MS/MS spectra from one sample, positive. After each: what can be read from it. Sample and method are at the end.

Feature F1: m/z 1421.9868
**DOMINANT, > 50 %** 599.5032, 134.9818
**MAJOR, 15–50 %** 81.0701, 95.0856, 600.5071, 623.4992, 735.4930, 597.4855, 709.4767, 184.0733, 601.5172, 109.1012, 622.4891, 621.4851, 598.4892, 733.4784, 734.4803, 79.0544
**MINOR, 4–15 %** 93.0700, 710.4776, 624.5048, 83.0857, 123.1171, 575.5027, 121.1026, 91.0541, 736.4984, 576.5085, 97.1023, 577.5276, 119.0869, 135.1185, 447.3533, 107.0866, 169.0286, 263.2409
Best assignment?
Best ion formula, uncertain: C80H143O16P2+. Another ion of the same compound would help confirm this. Much of the strong signal is not assigned to this ion. RT = 345 s

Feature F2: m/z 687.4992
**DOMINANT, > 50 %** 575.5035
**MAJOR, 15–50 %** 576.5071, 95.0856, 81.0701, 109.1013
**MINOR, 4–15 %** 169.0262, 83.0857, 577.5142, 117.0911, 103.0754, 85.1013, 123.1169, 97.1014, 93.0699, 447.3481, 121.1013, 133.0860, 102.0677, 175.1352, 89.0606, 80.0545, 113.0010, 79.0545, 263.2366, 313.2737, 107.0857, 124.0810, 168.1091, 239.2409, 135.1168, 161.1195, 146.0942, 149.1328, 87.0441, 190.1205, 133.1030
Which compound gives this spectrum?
Ion C38H72O8P+, likely [M+H]+ of C38H71O8P; structure open. RT = 351 s.
Peak formulas, by exact mass: 79.0545 C6H7+ | 81.0701 C6H9+ | 83.0857 C6H11+ | 85.1013 C6H13+ | 87.0441 C4H7O2+ | 93.0699 C7H9+ | 95.0856 C7H11+ | 97.1014 C7H13+ | 103.0754 C5H11O2+ | 107.0857 C8H11+ | 109.1013 C8H13+ | 117.0911 C6H13O2+ | 121.1013 C9H13+ | 123.1169 C9H15+ | 135.1168 C10H15+ | 149.1328 C11H17+ | 169.0262 C4H10O5P+ | 263.2366 C18H31O+ | 313.2737 C19H37O3+ | 447.3481 C28H47O4+ | 575.5035 C37H67O4+
Possible structures for C38H71O8P [M+H]+ (probability): CCCCCC=CCC=CCCCCCCCC(=O)OC(COC(=O)CCCCCCCCCCCCCCC)COP(=O)(O)OC 0.21 | CCCCCCCC=CCCCCCCCC(=O)OCC(COP(=O)(O)OC)OC(=O)CCCCCCCC=CCCCCCCC 0.05 | none of these 0.74

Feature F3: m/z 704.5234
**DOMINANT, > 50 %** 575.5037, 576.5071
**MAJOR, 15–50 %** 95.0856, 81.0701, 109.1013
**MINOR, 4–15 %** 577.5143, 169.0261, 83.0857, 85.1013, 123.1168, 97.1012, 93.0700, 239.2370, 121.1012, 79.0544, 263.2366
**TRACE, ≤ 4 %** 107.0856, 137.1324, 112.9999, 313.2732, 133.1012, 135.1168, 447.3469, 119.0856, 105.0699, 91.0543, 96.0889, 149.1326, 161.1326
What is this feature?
[M+NH4]+ of C38H71O8P; a weak lead is CCCCCC=CCC=CCCCCCCCC(=O)OC(COC(=O)CCCCCCCCCCCCCCC)COP(=O)(O)OC or something close to it. RT = 342 s.
Peak formulas, by exact mass: 79.0544 C6H7+ | 81.0701 C6H9+ | 83.0857 C6H11+ | 85.1013 C6H13+ | 93.0700 C7H9+ | 95.0856 C7H11+ | 97.1012 C7H13+ | 109.1013 C8H13+ | 121.1012 C9H13+ | 123.1168 C9H15+ | 169.0261 C4H10O5P+ | 239.2370 C16H31O+ | 263.2366 C18H31O+ | 575.5037 C37H67O4+
Possible structures for C38H71O8P [M+NH4]+ (probability): CCCCCC=CCC=CCCCCCCCC(=O)OC(COC(=O)CCCCCCCCCCCCCCC)COP(=O)(O)OC 0.54 | CCCCCC=CCC=CCCCCCCCC(=O)OCC(COP(=O)(O)OC)OC(=O)CCCCCCCCCCCCCCC (in silico) 0.04 | CCCCCC=CCCCCCCCC(=O)OCC(COP(=O)(O)OC)OC(=O)CCCCCCCC=CCCCCCCCCC 0.03 | none of these 0.39

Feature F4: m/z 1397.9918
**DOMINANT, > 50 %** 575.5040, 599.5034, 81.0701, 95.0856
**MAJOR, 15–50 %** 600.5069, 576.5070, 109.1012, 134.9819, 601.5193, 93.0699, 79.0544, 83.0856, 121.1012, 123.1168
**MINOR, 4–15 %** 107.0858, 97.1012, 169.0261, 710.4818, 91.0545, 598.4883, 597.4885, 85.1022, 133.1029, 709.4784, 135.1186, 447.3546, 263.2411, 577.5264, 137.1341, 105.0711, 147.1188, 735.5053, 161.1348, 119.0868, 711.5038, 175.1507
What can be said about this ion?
Small ions: 123.1168 C9H15+, 121.1012 C9H13+, 109.1012 C8H13+, 107.0858 C8H11+, 97.1012 C7H13+, 95.0856 C7H11+, 93.0699 C7H9+, 91.0545 C7H7+, 83.0856 C6H11+, 81.0701 C6H9+, 79.0544 C6H7+. RT = 357 s

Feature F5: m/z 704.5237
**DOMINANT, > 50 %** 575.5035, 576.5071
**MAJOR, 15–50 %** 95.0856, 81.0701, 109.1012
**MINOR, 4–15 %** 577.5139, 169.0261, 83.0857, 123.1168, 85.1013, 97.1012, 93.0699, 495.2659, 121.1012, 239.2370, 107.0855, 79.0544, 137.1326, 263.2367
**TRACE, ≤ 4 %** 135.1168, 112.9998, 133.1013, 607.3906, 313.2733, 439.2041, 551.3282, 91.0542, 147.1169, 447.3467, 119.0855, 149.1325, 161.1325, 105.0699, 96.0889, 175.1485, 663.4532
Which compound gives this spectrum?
Ion C38H75NO8P+, likely [M+NH4]+ of C38H71O8P; structure open. Class: Glycerophospholipids. RT = 348 s.
Peak formulas, by exact mass: 79.0544 C6H7+ | 81.0701 C6H9+ | 83.0857 C6H11+ | 85.1013 C6H13+ | 93.0699 C7H9+ | 95.0856 C7H11+ | 97.1012 C7H13+ | 107.0855 C8H11+ | 109.1012 C8H13+ | 121.1012 C9H13+ | 123.1168 C9H15+ | 137.1326 C10H17+ | 169.0261 C4H10O5P+ | 239.2370 C16H31O+ | 263.2367 C18H31O+ | 575.5035 C37H67O4+
Possible structures for C38H71O8P [M+NH4]+ (probability): CCCCCC=CCC=CCCCCCCCC(=O)OC(COC(=O)CCCCCCCCCCCCCCC)COP(=O)(O)OC 0.30 | CCCCCC=CCC=CCCCCCCCC(=O)OCC(COP(=O)(O)OC)OC(=O)CCCCCCCCCCCCCCC (in silico) 0.04 | none of these 0.66

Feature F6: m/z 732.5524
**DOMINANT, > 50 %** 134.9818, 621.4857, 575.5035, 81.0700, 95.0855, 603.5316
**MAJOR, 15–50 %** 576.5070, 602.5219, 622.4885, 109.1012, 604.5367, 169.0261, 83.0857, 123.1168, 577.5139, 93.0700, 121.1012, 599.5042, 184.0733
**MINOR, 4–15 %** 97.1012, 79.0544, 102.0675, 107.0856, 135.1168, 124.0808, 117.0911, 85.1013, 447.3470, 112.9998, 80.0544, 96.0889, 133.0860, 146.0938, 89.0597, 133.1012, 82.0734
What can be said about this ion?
Best ion formula, uncertain: C40H79NO8P+. RT = 347 s.
Peak formulas, by exact mass: 79.0544 C6H7+ | 81.0700 C6H9+ | 83.0857 C6H11+ | 85.1013 C6H13+ | 93.0700 C7H9+ | 95.0855 C7H11+ | 97.1012 C7H13+ | 107.0856 C8H11+ | 109.1012 C8H13+ | 112.9998 CH6O4P+ | 117.0911 C6H13O2+ | 121.1012 C9H13+ | 123.1168 C9H15+ | 133.1012 C10H13+ | 135.1168 C10H15+ | 169.0261 C4H10O5P+ | 184.0733 C5H15NO4P+ | 575.5035 C37H67O4+ | 599.5042 C39H67O4+ | 621.4857 C34H70O7P+

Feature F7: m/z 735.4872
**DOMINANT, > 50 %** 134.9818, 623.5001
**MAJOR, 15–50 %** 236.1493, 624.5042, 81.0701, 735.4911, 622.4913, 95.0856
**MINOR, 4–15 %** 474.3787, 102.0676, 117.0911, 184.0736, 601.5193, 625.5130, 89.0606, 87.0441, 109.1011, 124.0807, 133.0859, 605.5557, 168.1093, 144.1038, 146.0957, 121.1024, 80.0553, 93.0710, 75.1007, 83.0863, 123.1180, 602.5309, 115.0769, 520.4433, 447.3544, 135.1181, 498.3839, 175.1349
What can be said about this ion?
Small ions: 133.0859 C6H13O3+, 117.0911 C6H13O2+, 109.1011 C8H13+, 95.0856 C7H11+, 87.0441 C4H7O2+, 83.0863 C6H11+, 81.0701 C6H9+. RT = 356 s

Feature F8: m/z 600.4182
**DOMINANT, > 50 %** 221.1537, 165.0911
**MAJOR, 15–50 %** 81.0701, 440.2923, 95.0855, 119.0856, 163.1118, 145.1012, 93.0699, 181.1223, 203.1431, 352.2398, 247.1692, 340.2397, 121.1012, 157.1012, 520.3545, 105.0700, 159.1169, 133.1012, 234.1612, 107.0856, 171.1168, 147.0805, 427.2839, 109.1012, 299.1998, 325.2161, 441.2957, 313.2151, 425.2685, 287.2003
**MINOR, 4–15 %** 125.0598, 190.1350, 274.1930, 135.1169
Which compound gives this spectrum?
Small ions: 171.1168 C13H15+, 163.1118 C11H15O+, 159.1169 C12H15+, 157.1012 C12H13+, 145.1012 C11H13+, 135.1169 C10H15+, 133.1012 C10H13+, 125.0598 C7H9O2+, 121.1012 C9H13+, 119.0856 C9H11+, 109.1012 C8H13+, 107.0856 C8H11+, 105.0700 C8H9+, 95.0855 C7H11+, 93.0699 C7H9+, 81.0701 C6H9+. Formula candidates: C36H59NO4P+ 0.24. RT = 348 s

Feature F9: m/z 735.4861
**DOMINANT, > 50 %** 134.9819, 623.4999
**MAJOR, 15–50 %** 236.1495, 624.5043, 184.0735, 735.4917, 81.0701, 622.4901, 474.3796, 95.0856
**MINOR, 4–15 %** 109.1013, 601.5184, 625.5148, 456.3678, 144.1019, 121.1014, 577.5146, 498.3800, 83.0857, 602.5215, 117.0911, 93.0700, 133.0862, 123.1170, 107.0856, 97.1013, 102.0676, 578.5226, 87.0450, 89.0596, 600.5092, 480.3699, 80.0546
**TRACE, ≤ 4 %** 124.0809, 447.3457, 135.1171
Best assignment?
Best ion formula, uncertain: C40H71NaO8P+. The selected precursor is its M+2 isotope peak. RT = 342 s

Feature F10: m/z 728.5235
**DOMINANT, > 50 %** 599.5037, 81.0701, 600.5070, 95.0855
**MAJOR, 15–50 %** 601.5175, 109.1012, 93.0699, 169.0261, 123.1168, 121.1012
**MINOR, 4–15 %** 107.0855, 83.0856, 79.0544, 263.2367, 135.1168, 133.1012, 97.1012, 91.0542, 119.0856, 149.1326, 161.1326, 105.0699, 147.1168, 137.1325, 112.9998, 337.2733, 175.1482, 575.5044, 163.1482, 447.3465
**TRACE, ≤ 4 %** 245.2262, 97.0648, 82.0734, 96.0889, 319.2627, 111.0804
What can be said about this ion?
Best ion formula, uncertain: C40H75NO8P+. RT = 347 s.
Peak formulas, by exact mass: 79.0544 C6H7+ | 81.0701 C6H9+ | 83.0856 C6H11+ | 91.0542 C7H7+ | 93.0699 C7H9+ | 95.0855 C7H11+ | 97.1012 C7H13+ | 105.0699 C8H9+ | 107.0855 C8H11+ | 109.1012 C8H13+ | 112.9998 CH6O4P+ | 119.0856 C9H11+ | 121.1012 C9H13+ | 123.1168 C9H15+ | 133.1012 C10H13+ | 135.1168 C10H15+ | 137.1325 C10H17+ | 147.1168 C11H15+ | 149.1326 C11H17+ | 161.1326 C12H17+ | 163.1482 C12H19+ | 169.0261 C4H10O5P+ | 175.1482 C13H19+ | 263.2367 C18H31O+ | 337.2733 C21H37O3+ | 447.3465 C28H47O4+ | 575.5044 C37H67O4+ | 599.5037 C39H67O4+ | 601.5175 C39H69O4+

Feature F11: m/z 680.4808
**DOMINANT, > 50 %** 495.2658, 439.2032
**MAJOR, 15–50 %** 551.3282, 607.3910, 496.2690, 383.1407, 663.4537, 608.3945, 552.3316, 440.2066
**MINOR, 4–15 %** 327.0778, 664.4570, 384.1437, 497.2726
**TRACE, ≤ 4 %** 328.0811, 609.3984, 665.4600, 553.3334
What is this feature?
Likely Tris(2,4-di-tert-butylphenyl)phosphate, CC(C)(C)c1ccc(OP(=O)(Oc2ccc(C(C)(C)C)cc2C(C)(C)C)Oc2ccc(C(C)(C)C)cc2C(C)(C)C)c(C(C)(C)C)c1 (C42H63O4P, [M+NH4]+). Class: Organic phosphoric acids and derivatives. RT = 355 s.
Peak formulas, by exact mass: 327.0778 C18H16O4P+ | 383.1407 C22H24O4P+ | 439.2032 C26H32O4P+ | 495.2658 C30H40O4P+ | 551.3282 C34H48O4P+ | 607.3910 C38H56O4P+ loss of C4H11N | 663.4537 C42H64O4P+ loss of NH3
Possible structures for C42H63O4P [M+NH4]+ (probability): Tris(2,4-di-tert-butylphenyl)phosphate, CC(C)(C)c1ccc(OP(=O)(Oc2ccc(C(C)(C)C)cc2C(C)(C)C)Oc2ccc(C(C)(C)C)cc2C(C)(C)C)c(C(C)(C)C)c1 0.86 | none of these 0.14

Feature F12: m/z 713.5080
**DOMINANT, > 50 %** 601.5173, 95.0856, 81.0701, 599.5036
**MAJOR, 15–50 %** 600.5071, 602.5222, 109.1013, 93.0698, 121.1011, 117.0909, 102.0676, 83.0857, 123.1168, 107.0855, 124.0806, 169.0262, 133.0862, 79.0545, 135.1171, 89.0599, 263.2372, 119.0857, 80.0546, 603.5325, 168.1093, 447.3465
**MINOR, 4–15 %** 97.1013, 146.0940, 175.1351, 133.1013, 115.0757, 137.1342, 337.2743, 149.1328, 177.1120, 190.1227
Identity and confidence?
Best ion formula, uncertain: C40H74O8P+. Another ion of the same compound would help confirm this. RT = 357 s.
Peak formulas, by exact mass: 79.0545 C6H7+ | 81.0701 C6H9+ | 83.0857 C6H11+ | 93.0698 C7H9+ | 95.0856 C7H11+ | 97.1013 C7H13+ | 107.0855 C8H11+ | 109.1013 C8H13+ | 115.0757 C6H11O2+ | 117.0909 C6H13O2+ | 119.0857 C9H11+ | 121.1011 C9H13+ | 123.1168 C9H15+ | 133.1013 C10H13+ | 135.1171 C10H15+ | 149.1328 C11H17+ | 169.0262 C4H10O5P+ | 263.2372 C18H31O+ | 337.2743 C21H37O3+ | 447.3465 C28H47O4+ | 599.5036 C39H67O4+ | 601.5173 C39H69O4+ | 603.5325 C39H71O4+

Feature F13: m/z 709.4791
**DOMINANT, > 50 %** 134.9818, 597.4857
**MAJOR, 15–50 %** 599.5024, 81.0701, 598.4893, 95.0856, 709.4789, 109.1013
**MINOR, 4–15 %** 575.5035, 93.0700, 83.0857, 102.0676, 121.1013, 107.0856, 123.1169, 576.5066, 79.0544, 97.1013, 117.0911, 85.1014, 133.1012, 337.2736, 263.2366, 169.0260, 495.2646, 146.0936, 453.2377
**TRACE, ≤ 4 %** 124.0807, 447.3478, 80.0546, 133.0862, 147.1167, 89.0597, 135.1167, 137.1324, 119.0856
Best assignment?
[M+Na]+ of C38H71O8P; a weak lead is CCCCCC=CCC=CCCCCCCCCCC(=O)OC(COC(=O)CCCCCCCCCCCCC)COP(=O)(O)OC or something close to it. Class: Glycerophospholipids. RT = 345 s.
Peak formulas, by exact mass: 79.0544 C6H7+ | 81.0701 C6H9+ | 83.0857 C6H11+ | 85.1014 C6H13+ | 93.0700 C7H9+ | 95.0856 C7H11+ | 97.1013 C7H13+ | 107.0856 C8H11+ | 109.1013 C8H13+ | 117.0911 C6H13O2+ | 121.1013 C9H13+ | 123.1169 C9H15+ | 133.1012 C10H13+ | 134.9818 CH5NaO4P+ | 263.2366 C18H31O+ | 337.2736 C21H37O3+ | 453.2377 C22H39NaO6P+ | 599.5024 C37H68NaO4+ | 709.4789 C38H71NaO8P+ (precursor)
Possible structures for C38H71O8P [M+Na]+ (probability): CCCCCC=CCC=CCCCCCCCC(=O)OC(COC(=O)CCCCCCCCCCCCCCC)COP(=O)(O)OC 0.21 | CCCC=CCC=CCCCCCCCC(=O)OC(COC(=O)CCCCCCCCCCCCCCCCC)COP(=O)(O)OC 0.04 | CCCCCC=CCC=CCCCCCCCCCC(=O)OC(COC(=O)CCCCCCCCCCCCC)COP(=O)(O)OC 0.03 | CCCCCCC=CCC=CCCCCCCCC(=O)OC(COC(=O)CCCCCCCCCCCCCC)COP(=O)(O)OC 0.03 | none of these 0.69

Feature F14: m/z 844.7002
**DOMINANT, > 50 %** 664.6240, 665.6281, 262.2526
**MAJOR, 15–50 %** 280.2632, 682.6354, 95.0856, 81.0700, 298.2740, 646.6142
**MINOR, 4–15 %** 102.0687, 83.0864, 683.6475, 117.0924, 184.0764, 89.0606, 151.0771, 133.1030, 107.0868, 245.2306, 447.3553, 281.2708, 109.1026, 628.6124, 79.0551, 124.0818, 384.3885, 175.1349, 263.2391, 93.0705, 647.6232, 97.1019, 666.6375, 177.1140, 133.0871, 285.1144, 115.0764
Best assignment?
Small ions: 97.1019 C7H13+, 95.0856 C7H11+, 93.0705 C7H9+, 81.0700 C6H9+, 79.0551 C6H7+. RT = 352 s

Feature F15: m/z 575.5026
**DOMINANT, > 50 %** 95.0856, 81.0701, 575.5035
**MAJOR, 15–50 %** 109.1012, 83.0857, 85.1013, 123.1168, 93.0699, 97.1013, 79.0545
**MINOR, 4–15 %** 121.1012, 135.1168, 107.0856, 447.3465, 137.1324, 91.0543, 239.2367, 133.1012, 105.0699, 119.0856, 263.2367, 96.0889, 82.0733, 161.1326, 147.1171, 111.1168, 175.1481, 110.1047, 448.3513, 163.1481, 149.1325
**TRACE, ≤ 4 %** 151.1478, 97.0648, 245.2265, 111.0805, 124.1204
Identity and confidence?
Formula candidates: C37H67O4+ 0.88. Assuming C37H67O4+: fragments: 447.3465 C28H47O4+, 263.2367 C18H31O+, 239.2367 C16H31O+, 175.1481 C13H19+, 163.1481 C12H19+, 161.1326 C12H17+, 149.1325 C11H17+, 147.1171 C11H15+, 137.1324 C10H17+, 135.1168 C10H15+, 133.1012 C10H13+, 123.1168 C9H15+, 121.1012 C9H13+, 119.0856 C9H11+, 111.1168 C8H15+, 109.1012 C8H13+, 107.0856 C8H11+, 105.0699 C8H9+, 97.1013 C7H13+, 95.0856 C7H11+, 93.0699 C7H9+, 91.0543 C7H7+, 85.1013 C6H13+, 83.0857 C6H11+, 81.0701 C6H9+, 79.0545 C6H7+. RT = 343 s

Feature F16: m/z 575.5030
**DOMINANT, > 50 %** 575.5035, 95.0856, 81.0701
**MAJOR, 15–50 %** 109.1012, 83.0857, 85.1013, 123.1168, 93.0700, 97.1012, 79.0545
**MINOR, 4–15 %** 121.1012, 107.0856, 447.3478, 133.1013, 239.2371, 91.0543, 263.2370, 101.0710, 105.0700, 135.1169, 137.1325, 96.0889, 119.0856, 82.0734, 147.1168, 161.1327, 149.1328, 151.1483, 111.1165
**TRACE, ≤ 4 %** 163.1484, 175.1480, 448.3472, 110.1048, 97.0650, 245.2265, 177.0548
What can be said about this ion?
Formula candidates: C37H67O4+ 0.85. Assuming C37H67O4+: fragment formulas: 447.3478 C28H47O4+, 263.2370 C18H31O+, 239.2371 C16H31O+, 175.1480 C13H19+, 163.1484 C12H19+, 161.1327 C12H17+, 151.1483 C11H19+, 149.1328 C11H17+, 147.1168 C11H15+, 137.1325 C10H17+, 135.1169 C10H15+, 133.1013 C10H13+, 123.1168 C9H15+, 121.1012 C9H13+, 119.0856 C9H11+, 111.1165 C8H15+, 109.1012 C8H13+, 107.0856 C8H11+, 105.0700 C8H9+, 97.1012 C7H13+, 95.0856 C7H11+, 93.0700 C7H9+, 91.0543 C7H7+, 85.1013 C6H13+, 83.0857 C6H11+, 81.0701 C6H9+, 79.0545 C6H7+. RT = 349 s

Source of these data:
Species: Zea mays
MS platform: Q-Exactive
Preparation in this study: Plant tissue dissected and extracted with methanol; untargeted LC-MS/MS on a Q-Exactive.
Material: corn plant tissue
Extract: methanol
Treatment: untreated control
Dataset: Corn-Bacillus Interaction V
MassIVE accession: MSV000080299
